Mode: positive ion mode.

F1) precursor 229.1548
strong (>30%): 116.0710 [C5H10NO2+] 86.0979 [C5H12N+] 114.0918 [C6H12NO+]
medium (5-30%): 149.0607 70.0661 [C4H8N+] 72.0825 [C4H10N+] 163.0291 105.0326 [C7H5O+] 131.0506 181.0367
Identity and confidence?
Likely formula C11H20N2O3 ([M+H]+, ion C11H21N2O3+). Class: Carboxylic acids and derivatives. Observed at 1.0 min.
Possible structures for C11H20N2O3 [M+H]+ (probability): Leucylproline, CC(C)CC(N)C(=O)N1CCCC1C(=O)O (16%); H-Ile-Pro-OH, CCC(C)C(N)C(=O)N1CCCC1C(=O)O (4%); none of these (80%)

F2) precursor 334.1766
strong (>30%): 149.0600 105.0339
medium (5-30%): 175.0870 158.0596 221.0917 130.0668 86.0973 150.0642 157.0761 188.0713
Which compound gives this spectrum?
By mass alone: 86.0973 C5H12N+. Candidate ion formulas, none certain: C17H24N3O4+, score 0.34. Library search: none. Observed at 0.9 min.

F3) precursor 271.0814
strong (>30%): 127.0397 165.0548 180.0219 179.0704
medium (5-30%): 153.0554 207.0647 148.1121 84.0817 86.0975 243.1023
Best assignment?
Losses from the precursor: CH2O2 + H2O to 207.0647. By mass alone: 84.0817 C5H10N+. Commonly read as 84.0817 (lysine or pipecolate immonium), though other structures fit. Candidate ion formulas, none certain: C13H11N4O3+, score 0.11. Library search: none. Observed at 0.8 min.

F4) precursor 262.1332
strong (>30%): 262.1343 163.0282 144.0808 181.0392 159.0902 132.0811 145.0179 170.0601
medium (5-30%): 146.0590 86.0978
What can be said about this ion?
By mass alone: 86.0978 C5H12N+. Commonly read as 86.0978 (leucine or isoleucine immonium), though other structures fit. Formula: undetermined. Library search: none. Observed at 1.1 min.

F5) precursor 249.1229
strong (>30%): 144.0809 [C10H10N+] 230.1041 168.0806 [C12H10N+] 215.0793 158.0963 [C11H12N+] 172.0758 [C11H10NO+] 202.0719 217.0959 [C12H13N2O2+] 196.0757 [C13H10NO+]
medium (5-30%): 214.0824
What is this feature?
Likely formula C13H16N2O3 ([M+H]+, ion C13H17N2O3+). A better scan would help confirm this. Observed at 0.9 min.
Possible structures for C13H16N2O3 [M+H]+ (probability): 2-amino-3-[2-(2-hydroxyethyl)-1H-indol-3-yl]propanoic acid, NC(Cc1c(CCO)[nH]c2ccccc12)C(=O)O (19%); NC(CC12COCC1Nc1ccccc12)C(=O)O (5%); NC(CC12CCOC1Nc1ccccc12)C(=O)O (3%); NC(CC12OCCC1Nc1ccccc12)C(=O)O (3%); none of these (70%)

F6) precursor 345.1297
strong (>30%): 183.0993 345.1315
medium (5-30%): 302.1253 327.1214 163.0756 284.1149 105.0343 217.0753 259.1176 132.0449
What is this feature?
Losses from the precursor: H2O to 327.1214, HNCO to 302.1253. Candidate ion formulas, none certain: C14H21N2O8+, score 0.79. Top candidate: [M+H]+ of C14H20N2O8. Assuming C14H21N2O8+: fragments: 327.1214 C14H19N2O7+, 302.1253 C13H20NO7+, 284.1149 C13H18NO6+, 183.0993 C5H15N2O5+, 163.0756 C10H11O2+, 132.0449 C8H6NO+, 105.0343 C7H5O+. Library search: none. Observed at 0.9 min.

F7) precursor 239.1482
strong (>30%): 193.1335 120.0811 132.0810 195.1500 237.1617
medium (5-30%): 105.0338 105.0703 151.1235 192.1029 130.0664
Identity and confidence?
Formula: undetermined. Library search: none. Observed at 0.9 min.

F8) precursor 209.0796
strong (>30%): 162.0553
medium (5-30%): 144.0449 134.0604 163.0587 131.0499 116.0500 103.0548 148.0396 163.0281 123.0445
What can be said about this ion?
Composition C11H13O4+; not identified further. A better scan would help confirm this. Much of the strong signal is not assigned to this ion. Observed at 1.2 min.

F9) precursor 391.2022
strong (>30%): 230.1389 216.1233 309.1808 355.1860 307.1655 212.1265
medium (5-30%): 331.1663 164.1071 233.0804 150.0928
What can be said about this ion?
Formula: undetermined. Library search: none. Observed at 1.4 min.

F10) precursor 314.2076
strong (>30%): 149.0601 [C9H9O2+] 110.0719 [C5H8N3+] 105.0344 [C7H5O+] 314.2079 [C15H28N3O4+ (precursor)]
medium (5-30%): 268.2015 [C14H26N3O2+] 156.0769 [C6H10N3O2+] 141.1028 [C7H13N2O+] 150.0624 145.0182 163.0291
Identity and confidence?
Ion formula probably C15H28N3O4+. Observed at 1.1 min.

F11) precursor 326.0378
strong (>30%): 233.0361 279.9963 [C9H6N5O2S2+] 246.0448 [C10H8N5OS+] 261.0316 144.0809 308.0277 [C11H10N5O2S2+] 295.0194 326.0377 [C11H12N5O3S2+ (precursor)] 260.0239 [C10H6N5O2S+] 264.0024 [C9H6N5OS2+]
Which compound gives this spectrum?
Likely Urothion, CSc1c(C(O)CO)sc2nc3nc(N)[nH]c(=O)c3nc12 (C11H11N5O3S2, [M+H]+). Observed at 1.2 min.
Possible structures for C11H11N5O3S2 [M+H]+ (probability): Urothion, CSc1c(C(O)CO)sc2nc3nc(N)[nH]c(=O)c3nc12 (77%); none of these (23%)

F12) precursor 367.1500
strong (>30%): 188.0711 [C11H10NO2+] 146.0604 [C9H8NO+] 144.0803 [C10H10N+]
medium (5-30%): 156.0803 [C11H10N+] 229.0955 209.1261 110.0728 130.0653 [C9H8N+] 365.1340 235.0831 [C9H15O7+]
What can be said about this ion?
Tentatively 1-beta-D-Glucopyranosyl-L-tryptophan, NC(Cc1cn(C2OC(CO)C(O)C(O)C2O)c2ccccc12)C(=O)O (C17H22N2O7, [M+H]+). Class: Nucleoside and nucleotide analogues. Observed at 0.8 min.
Possible structures for C17H22N2O7 [M+H]+ (probability): 1-beta-D-Glucopyranosyl-L-tryptophan, NC(Cc1cn(C2OC(CO)C(O)C(O)C2O)c2ccccc12)C(=O)O (67%); Tryptophan 2-C-mannoside, NC(Cc1c(C2OC(CO)C(O)C(O)C2O)[nH]c2ccccc12)C(=O)O (9%); none of these (24%)

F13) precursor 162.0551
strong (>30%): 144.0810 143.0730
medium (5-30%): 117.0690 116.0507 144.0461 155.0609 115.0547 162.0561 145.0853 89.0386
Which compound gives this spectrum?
Composition C9H8NO2+; not identified further. May be an in-source fragment. Much of the strong signal is not assigned to this ion. Observed at 1.2 min.

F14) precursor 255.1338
strong (>30%): 134.0965 [C9H12N+]
medium (5-30%): 234.9517 84.0819 [C5H10N+] 195.0645 [C10H11O4+] 89.0607 [C4H9O2+] 192.1023 [C11H14NO2+] 151.0391 [C8H7O3+] 133.0869 [C6H13O3+] 174.0903 [C11H12NO+] 135.1003
What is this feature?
Ion formula probably C12H19N2O4+. Observed at 1.0 min.

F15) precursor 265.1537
strong (>30%): 120.0811 [C8H10N+]
medium (5-30%): 123.0448 [C7H7O2+] 210.0440 257.0322 239.0240 215.0207 121.0826 221.0141 162.0562 [C9H8NO2+] 103.0553 [C8H7+]
Identity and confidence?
Likely formula C14H20N2O3 ([M+H]+, ion C14H21N2O3+). Class: Carboxylic acids and derivatives. Observed at 1.4 min.

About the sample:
Source: Homo sapiens
MS platform: impact
This injection: extract: methanol-water (1:1); method: C18 reverse phase, positive ESI, Bruker Maxis Impact; material: feces; clinical group: healthy
Data set: SEED Grants - - Fecal
Keywords: GNPS, SEED Grants, Metabolomics, Fecal
